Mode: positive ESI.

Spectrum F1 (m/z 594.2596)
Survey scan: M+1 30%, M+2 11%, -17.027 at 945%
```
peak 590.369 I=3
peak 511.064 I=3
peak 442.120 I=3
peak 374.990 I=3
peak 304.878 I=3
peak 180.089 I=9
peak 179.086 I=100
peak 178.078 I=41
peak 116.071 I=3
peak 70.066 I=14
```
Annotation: Ion formula probably C35H36N3O6+. This ion alone may not settle the call. Estimated probability 0.89. Elutes at 10.8 min. Energy setting: 55.
Peaks: 179.086 = C14H11+; 178.078 = C14H10+•; 70.066 = C4H8N+

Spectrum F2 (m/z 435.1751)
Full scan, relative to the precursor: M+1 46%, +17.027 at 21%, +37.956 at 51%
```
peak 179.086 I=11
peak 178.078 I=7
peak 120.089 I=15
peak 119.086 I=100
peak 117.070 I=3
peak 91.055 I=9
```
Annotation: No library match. Formula: undetermined. Small ions: 119.086 C9H11+, 91.055 C7H7+. Elutes at 11.0 min. Energy setting: 55.

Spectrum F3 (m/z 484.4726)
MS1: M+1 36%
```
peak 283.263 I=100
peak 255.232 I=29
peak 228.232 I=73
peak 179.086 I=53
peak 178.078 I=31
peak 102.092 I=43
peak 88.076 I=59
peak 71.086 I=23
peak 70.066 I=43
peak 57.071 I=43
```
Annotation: Ion formula probably C30H62NO3+. Estimated probability 0.75. Elutes at 11.0 min. Energy setting: 55.
Peaks: 228.232 = C14H30NO+; 102.092 = C5H12NO+; 88.076 = C4H10NO+; 71.086 = C5H11+; 70.066 = C4H8N+; 57.071 = C4H9+

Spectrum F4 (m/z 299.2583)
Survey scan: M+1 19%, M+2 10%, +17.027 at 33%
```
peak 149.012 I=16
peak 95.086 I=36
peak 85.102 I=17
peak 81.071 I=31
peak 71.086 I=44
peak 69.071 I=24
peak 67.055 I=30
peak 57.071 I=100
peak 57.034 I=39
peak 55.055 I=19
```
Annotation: A weak lead: MG 15:0, C18H36O4, [M+H-H2O]+. Estimated probability 0.50. Elutes at 10.8 min. Energy setting: 55.
Peaks: 95.086 = C7H11+; 85.102 = C6H13+; 81.071 = C6H9+; 71.086 = C5H11+; 69.071 = C5H9+; 67.055 = C5H7+; 57.071 = C4H9+; 57.034 = C3H5O+; 55.055 = C4H7+

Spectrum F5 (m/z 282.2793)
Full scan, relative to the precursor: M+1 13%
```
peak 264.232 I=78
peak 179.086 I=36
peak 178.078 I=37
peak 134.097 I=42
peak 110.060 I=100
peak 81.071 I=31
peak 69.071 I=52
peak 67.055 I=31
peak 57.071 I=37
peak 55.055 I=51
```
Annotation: Likely formula C18H35NO ([M+H]+, ion C18H36NO+). Estimated probability 0.85. Elutes at 10.7 min. Energy setting: 55.
Peaks: 81.071 = C6H9+; 69.071 = C5H9+; 67.055 = C5H7+; 57.071 = C4H9+; 55.055 = C4H7+

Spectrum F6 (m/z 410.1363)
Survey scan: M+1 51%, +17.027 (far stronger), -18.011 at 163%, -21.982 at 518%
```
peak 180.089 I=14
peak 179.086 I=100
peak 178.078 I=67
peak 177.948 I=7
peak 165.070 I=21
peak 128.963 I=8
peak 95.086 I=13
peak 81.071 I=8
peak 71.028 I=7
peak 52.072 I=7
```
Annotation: Likely formula C24H21NO4 ([M+Na]+, ion C24H21NNaO4+). This ion alone may not settle the call. Estimated probability 0.89. Elutes at 10.7 min. Energy setting: 55.
Peaks: 179.086 = C14H11+; 178.078 = C14H10+•; 165.070 = C13H9+; 95.086 = C7H11+; 81.071 = C6H9+

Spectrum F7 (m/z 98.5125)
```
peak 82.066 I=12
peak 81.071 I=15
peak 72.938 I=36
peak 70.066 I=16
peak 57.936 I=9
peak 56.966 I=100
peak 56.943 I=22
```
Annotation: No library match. Formula: undetermined. Elutes at 11.1 min. Energy setting: 55.

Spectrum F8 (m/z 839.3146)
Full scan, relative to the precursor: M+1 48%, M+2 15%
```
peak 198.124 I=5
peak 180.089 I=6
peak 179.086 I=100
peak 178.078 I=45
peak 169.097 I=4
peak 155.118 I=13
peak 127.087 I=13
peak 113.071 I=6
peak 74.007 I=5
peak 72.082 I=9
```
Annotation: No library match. Formula: undetermined. Small ions: 127.087 C6H11N2O+, 113.071 C5H9N2O+, 72.082 C4H10N+. Elutes at 10.9 min. Energy setting: 55.

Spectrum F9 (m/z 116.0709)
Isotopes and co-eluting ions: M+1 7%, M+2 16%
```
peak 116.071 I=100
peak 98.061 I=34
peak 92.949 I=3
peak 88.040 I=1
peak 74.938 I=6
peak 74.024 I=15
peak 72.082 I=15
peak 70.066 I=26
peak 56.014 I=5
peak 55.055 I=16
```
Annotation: Likely formula C5H9NO2 ([M+H]+, ion C5H10NO2+). Estimated probability 0.86. Elutes at 10.6 min. Energy setting: 55.
Peaks: 116.071 = C5H10NO2+ precursor; 98.061 = C5H8NO+ (loss of H2O); 88.040 = C3H6NO2+ (loss of C2H4); 74.024 = C2H4NO2+ (loss of C3H6); 72.082 = C4H10N+ (loss of CO2); 70.066 = C4H8N+ (loss of CH2O2); 56.014 = C2H2NO+ (loss of C3H8O); 55.055 = C4H7+ (loss of CH3NO2)
Possible structures for C5H9NO2 [M+H]+ (probability): pyrrolidine-1-carboxylic acid, O=C(O)N1CCCC1: 0.13; none of these: 0.87

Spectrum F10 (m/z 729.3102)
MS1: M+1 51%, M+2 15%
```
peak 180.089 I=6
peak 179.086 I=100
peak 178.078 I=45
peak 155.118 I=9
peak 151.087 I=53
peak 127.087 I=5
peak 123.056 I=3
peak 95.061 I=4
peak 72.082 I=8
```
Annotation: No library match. Formula: undetermined. Small ions: 72.082 C4H10N+. Elutes at 11.2 min. Energy setting: 55.

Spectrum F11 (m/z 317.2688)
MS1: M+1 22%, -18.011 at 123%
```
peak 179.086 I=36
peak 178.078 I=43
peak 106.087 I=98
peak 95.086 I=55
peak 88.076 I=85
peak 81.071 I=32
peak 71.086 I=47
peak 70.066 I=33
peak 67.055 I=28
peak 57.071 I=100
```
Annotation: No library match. Formula: undetermined. Small ions: 106.087 C4H12NO2+, 95.086 C7H11+, 88.076 C4H10NO+, 81.071 C6H9+, 71.086 C5H11+. Elutes at 10.8 min. Energy setting: 55.

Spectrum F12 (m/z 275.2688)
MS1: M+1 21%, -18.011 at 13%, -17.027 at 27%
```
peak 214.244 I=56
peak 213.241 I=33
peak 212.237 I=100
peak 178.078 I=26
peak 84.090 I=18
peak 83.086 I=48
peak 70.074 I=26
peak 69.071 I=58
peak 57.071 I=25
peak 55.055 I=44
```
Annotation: Ion formula probably C15H35N2O2+. This ion alone may not settle the call. Estimated probability 0.81. Elutes at 10.8 min. Energy setting: 55.
Peaks: 212.237 = C14H30N+ (loss of CH5NO2); 83.086 = C6H11+ (loss of C9H24N2O2); 69.071 = C5H9+; 57.071 = C4H9+; 55.055 = C4H7+

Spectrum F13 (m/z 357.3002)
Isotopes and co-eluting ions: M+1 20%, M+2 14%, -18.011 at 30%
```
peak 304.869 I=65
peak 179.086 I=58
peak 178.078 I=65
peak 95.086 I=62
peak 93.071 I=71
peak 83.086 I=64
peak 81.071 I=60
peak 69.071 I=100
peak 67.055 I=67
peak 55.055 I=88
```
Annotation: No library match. Formula: undetermined. Small ions: 95.086 C7H11+, 93.071 C7H9+, 83.086 C6H11+, 81.071 C6H9+, 69.071 C5H9+. Elutes at 10.9 min. Energy setting: 55.

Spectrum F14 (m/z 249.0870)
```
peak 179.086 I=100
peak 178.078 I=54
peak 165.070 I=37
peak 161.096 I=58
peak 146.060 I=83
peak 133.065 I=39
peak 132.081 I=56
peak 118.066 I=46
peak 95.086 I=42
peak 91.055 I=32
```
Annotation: Ion formula probably C12H13N2O4+. The call may need more than this one scan. Estimated probability 0.72. The spectrum may be mixed. Elutes at 10.7 min. Energy setting: 55.
Peaks: 161.096 = C11H13O+ (loss of CN2O3); 146.060 = C9H8NO+ (loss of C3H5NO3); 133.065 = C9H9O+ (loss of C3H4N2O3); 132.081 = C9H10N+ (loss of C3H3NO4); 118.066 = C8H8N+ (loss of C4H5NO4); 91.055 = C7H7+ (loss of C5H6N2O4)
Possible structures for C12H12N2O4 [M+H]+ (probability): 3-(2-amino-2-carboxyethyl)indole-1-carboxylic acid, NC(Cc1cn(C(=O)O)c2ccccc12)C(=O)O: 0.24; 2-(carboxyamino)-3-(1H-indol-3-yl)propanoic acid, O=C(O)NC(Cc1c[nH]c2ccccc12)C(=O)O: 0.21; none of these: 0.55

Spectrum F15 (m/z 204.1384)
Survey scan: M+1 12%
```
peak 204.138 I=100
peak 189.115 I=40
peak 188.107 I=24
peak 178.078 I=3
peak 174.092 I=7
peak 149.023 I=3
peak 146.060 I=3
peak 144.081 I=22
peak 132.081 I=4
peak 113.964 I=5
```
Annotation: Likely formula C13H17NO ([M+H]+, ion C13H18NO+). Estimated probability 0.82. Elutes at 10.7 min. Energy setting: 55.
Peaks: 204.138 = C13H18NO+ precursor; 189.115 = C12H15NO+•; 188.107 = C12H14NO+ (loss of CH4); 174.092 = C11H12NO+ (loss of C2H6); 146.060 = C9H8NO+ (loss of C4H10); 144.081 = C10H10N+ (loss of C3H8O); 132.081 = C9H10N+ (loss of C4H8O)

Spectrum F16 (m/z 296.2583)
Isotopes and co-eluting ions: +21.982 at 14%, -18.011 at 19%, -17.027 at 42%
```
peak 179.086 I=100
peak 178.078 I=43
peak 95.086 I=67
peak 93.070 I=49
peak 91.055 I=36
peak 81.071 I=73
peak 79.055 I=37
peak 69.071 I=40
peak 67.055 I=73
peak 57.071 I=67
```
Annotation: The ion is C18H34NO2+. Estimated probability 0.94. Elutes at 10.9 min. Energy setting: 55.
Peaks: 95.086 = C7H11+; 93.070 = C7H9+; 91.055 = C7H7+; 81.071 = C6H9+; 79.055 = C6H7+; 69.071 = C5H9+; 67.055 = C5H7+; 57.071 = C4H9+

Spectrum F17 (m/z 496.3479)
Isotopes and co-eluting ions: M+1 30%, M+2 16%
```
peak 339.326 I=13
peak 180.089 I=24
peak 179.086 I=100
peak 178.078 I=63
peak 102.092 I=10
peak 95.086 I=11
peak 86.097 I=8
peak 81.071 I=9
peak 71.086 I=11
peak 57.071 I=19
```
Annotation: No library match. Formula: undetermined. Small ions: 102.092 C5H12NO+, 95.086 C7H11+, 86.097 C5H12N+, 81.071 C6H9+, 71.086 C5H11+. Elutes at 10.7 min. Energy setting: 55.

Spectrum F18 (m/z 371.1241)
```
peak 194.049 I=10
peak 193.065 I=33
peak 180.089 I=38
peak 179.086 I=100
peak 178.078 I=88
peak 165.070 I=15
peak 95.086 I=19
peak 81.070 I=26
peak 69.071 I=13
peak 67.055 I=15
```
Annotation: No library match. Formula: undetermined. Small ions: 95.086 C7H11+, 81.070 C6H9+, 69.071 C5H9+, 67.055 C5H7+. The spectrum may be mixed. Elutes at 11.2 min. Energy setting: 55.

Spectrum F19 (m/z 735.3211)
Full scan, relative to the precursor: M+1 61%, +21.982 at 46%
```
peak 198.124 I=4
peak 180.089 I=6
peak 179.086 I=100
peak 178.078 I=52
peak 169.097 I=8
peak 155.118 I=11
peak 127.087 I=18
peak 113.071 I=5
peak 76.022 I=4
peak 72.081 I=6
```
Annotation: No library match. Formula: undetermined. Small ions: 127.087 C6H11N2O+, 113.071 C5H9N2O+, 72.081 C4H10N+. Elutes at 10.8 min. Energy setting: 55.

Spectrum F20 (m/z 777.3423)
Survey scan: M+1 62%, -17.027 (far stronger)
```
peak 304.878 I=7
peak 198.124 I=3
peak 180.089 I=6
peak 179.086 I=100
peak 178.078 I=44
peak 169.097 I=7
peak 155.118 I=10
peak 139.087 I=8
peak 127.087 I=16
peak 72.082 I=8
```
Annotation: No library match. Formula: undetermined. Small ions: 127.087 C6H11N2O+, 72.082 C4H10N+. Elutes at 10.9 min. Energy setting: 55.

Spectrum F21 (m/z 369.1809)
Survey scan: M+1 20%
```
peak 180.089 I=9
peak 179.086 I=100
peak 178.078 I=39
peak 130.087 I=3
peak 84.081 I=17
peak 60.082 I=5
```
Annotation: Likely formula C21H24N2O4 ([M+H]+, ion C21H25N2O4+). Estimated probability 0.72. Elutes at 11.1 min. Energy setting: 55.
Peaks: 179.086 = C14H11+ (loss of C7H14N2O4); 178.078 = C14H10+•; 84.081 = C5H10N+; 60.082 = C3H10N+
Possible structures for C21H24N2O4 [M+H]+ (probability): NC(CCCCNC(=O)OCC1c2ccccc2-c2ccccc21)C(=O)O: 0.30; Fmoc-Lys-OH, NCCCCC(NC(=O)OCC1c2ccccc2-c2ccccc21)C(=O)O: 0.27; none of these: 0.43

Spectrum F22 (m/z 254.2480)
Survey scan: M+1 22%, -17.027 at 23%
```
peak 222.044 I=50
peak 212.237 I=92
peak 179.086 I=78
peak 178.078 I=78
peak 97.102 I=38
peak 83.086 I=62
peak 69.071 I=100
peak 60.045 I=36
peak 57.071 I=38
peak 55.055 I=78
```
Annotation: Likely formula C16H31NO ([M+H]+, ion C16H32NO+). Estimated probability 0.73. Elutes at 10.8 min. Energy setting: 55.
Peaks: 212.237 = C14H30N+ (loss of C2H2O); 97.102 = C7H13+ (loss of C9H19NO); 83.086 = C6H11+ (loss of C10H21NO); 69.071 = C5H9+ (loss of C11H23NO); 60.045 = C2H6NO+ (loss of C14H26); 57.071 = C4H9+ (loss of C12H23NO); 55.055 = C4H7+ (loss of C12H25NO)

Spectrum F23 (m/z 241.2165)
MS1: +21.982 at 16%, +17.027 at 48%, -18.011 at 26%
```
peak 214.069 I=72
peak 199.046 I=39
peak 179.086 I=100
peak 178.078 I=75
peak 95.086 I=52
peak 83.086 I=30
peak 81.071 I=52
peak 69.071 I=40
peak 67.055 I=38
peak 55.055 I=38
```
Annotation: Likely formula C15H28O2 ([M+H]+, ion C15H29O2+). Much of the strong signal is not assigned to this ion. Elutes at 10.7 min. Energy setting: 55.

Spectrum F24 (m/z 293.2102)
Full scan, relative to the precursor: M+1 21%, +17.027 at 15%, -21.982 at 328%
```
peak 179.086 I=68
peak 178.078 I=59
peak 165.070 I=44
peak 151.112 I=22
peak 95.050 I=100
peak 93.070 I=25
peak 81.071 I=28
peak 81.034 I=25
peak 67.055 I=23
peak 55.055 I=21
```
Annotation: Likely formula C18H28O3 ([M+H]+, ion C18H29O3+). Estimated probability 0.76. Elutes at 10.9 min. Energy setting: 55.
Peaks: 151.112 = C10H15O+ (loss of C8H14O2); 95.050 = C6H7O+ (loss of C12H22O2); 93.070 = C7H9+; 81.071 = C6H9+; 81.034 = C5H5O+; 67.055 = C5H7+; 55.055 = C4H7+

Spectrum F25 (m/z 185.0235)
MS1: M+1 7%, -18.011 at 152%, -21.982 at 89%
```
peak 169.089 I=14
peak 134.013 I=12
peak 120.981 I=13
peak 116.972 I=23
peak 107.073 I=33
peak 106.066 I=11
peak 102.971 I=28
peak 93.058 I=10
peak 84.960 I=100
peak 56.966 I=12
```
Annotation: Reads as inorganic or metal-containing ion. Estimated probability 0.80. Elutes at 10.7 min. Energy setting: 55.

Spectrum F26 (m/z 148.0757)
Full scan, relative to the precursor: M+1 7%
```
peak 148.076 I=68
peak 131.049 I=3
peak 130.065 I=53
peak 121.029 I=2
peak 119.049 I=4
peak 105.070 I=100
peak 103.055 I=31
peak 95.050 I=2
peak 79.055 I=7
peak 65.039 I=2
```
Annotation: Tentatively OC1=NCCc2ccccc21 (C9H9NO, [M+H]+). Estimated probability 0.68. Elutes at 11.1 min. Energy setting: 55.
Peaks: 148.076 = C9H10NO+ precursor; 130.065 = C9H8N+ (loss of H2O); 119.049 = C8H7O+ (loss of CH3N); 105.070 = C8H9+ (loss of HNCO); 103.055 = C8H7+ (loss of CH3NO); 79.055 = C6H7+ (loss of C3H3NO)
Possible structures for C9H9NO [M+H]+ (probability): OC1=NCCc2ccccc21: 0.68; none of these: 0.32

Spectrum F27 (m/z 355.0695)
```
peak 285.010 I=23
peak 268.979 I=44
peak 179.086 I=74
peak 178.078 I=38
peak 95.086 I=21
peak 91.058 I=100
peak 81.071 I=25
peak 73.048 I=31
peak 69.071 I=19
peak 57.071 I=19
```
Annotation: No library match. Formula: undetermined. Small ions: 95.086 C7H11+, 81.071 C6H9+, 69.071 C5H9+. The spectrum may be mixed. Elutes at 11.2 min. Energy setting: 55.

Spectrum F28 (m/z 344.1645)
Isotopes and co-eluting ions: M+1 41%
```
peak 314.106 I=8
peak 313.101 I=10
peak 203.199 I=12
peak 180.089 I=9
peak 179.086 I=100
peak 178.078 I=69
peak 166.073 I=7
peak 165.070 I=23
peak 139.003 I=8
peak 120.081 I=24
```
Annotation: Likely formula C23H21NO2 ([M+H]+, ion C23H22NO2+). Estimated probability 0.84. Elutes at 10.7 min. Energy setting: 55.
Peaks: 179.086 = C14H11+ (loss of C9H11NO2); 178.078 = C14H10+•; 165.070 = C13H9+ (loss of C10H13NO2); 120.081 = C8H10N+
Possible structures for C23H21NO2 [M+H]+ (probability): 9H-fluoren-9-ylmethyl (2S)-2-amino-3-phenylpropanoate, NC(Cc1ccccc1)C(=O)OCC1c2ccccc2-c2ccccc21: 0.48; 2-(9H-fluoren-9-ylmethylamino)-3-phenylpropanoic acid, O=C(O)C(Cc1ccccc1)NCC1c2ccccc2-c2ccccc21: 0.16; none of these: 0.36

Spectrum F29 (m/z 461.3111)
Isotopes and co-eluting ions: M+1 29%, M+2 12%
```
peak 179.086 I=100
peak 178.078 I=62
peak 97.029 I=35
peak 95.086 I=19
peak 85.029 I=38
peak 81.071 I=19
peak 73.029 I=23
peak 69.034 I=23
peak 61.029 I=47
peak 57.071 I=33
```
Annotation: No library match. Formula: undetermined. Small ions: 97.029 C5H5O2+, 95.086 C7H11+, 85.029 C4H5O2+, 81.071 C6H9+, 73.029 C3H5O2+, 69.034 C4H5O+. Elutes at 10.7 min. Energy setting: 55.

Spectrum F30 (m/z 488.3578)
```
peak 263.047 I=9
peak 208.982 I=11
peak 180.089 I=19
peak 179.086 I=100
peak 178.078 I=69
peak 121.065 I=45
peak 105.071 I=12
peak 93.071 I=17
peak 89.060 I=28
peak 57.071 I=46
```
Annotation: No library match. Formula: undetermined. Small ions: 121.065 C8H9O+, 105.071 C8H9+, 93.071 C7H9+, 89.060 C4H9O2+. Often a marker: 89.060 (polyethylene glycol unit); isomers are possible. Elutes at 11.1 min. Energy setting: 55.

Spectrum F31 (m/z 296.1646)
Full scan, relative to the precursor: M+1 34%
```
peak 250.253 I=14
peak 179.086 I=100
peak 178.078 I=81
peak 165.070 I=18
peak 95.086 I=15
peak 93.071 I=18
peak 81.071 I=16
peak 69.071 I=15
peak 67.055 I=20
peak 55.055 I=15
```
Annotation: Likely formula C19H21NO2 ([M+H]+, ion C19H22NO2+). Estimated probability 0.85. Elutes at 11.1 min. Energy setting: 55.
Peaks: 179.086 = C14H11+ (loss of C5H11NO2); 178.078 = C14H10+•; 165.070 = C13H9+ (loss of C6H13NO2); 95.086 = C7H11+; 93.071 = C7H9+; 81.071 = C6H9+; 69.071 = C5H9+; 67.055 = C5H7+; 55.055 = C4H7+

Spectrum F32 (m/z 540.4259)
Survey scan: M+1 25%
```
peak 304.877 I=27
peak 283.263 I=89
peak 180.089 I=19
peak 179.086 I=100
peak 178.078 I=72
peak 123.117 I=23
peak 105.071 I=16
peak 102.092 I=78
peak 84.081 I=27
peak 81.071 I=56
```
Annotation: Likely formula C31H57NO6 ([M+H]+, ion C31H58NO6+). Estimated probability 0.77. Elutes at 11.2 min. Energy setting: 55.
Peaks: 179.086 = C14H11+; 178.078 = C14H10+•; 123.117 = C9H15+; 105.071 = C8H9+; 102.092 = C5H12NO+; 84.081 = C5H10N+; 81.071 = C6H9+
Possible structures for C31H57NO6 [M+H]+ (probability): CCCCCCCCCCCCCCCC(=O)OCCN1C(C)(C)CC(OC(=O)CCC(=O)O)CC1(C)C (in silico): 0.18; none of these: 0.82

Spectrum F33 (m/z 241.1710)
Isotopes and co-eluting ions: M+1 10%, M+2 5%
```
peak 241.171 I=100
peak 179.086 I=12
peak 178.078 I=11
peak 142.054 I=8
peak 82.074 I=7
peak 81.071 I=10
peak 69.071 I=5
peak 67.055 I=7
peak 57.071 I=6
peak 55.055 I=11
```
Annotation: Ion formula probably C14H23O3+. The selected precursor is its M+2 isotope peak. Elutes at 10.9 min. Energy setting: 55.

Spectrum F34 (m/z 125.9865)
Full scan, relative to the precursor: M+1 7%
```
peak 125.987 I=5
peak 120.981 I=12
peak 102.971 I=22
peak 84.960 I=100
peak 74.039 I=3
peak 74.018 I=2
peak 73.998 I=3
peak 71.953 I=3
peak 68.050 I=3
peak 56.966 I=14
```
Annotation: Probably not a sample metabolite as such: calcium adduct ion, CaC3H4NO2+. Estimated probability 0.65. Elutes at 10.8 min. Energy setting: 55.

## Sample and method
Sample origin: Bacteroides fragilis
Mass spectrometer: Thermo Q-Exactive HF
Treatment: 13C-labelled inulin tracer
Strain: ATCC 25285
Method: Fmoc-derivatization-LC-HRMS
Material: microbial cells
Time: 24 h
Study: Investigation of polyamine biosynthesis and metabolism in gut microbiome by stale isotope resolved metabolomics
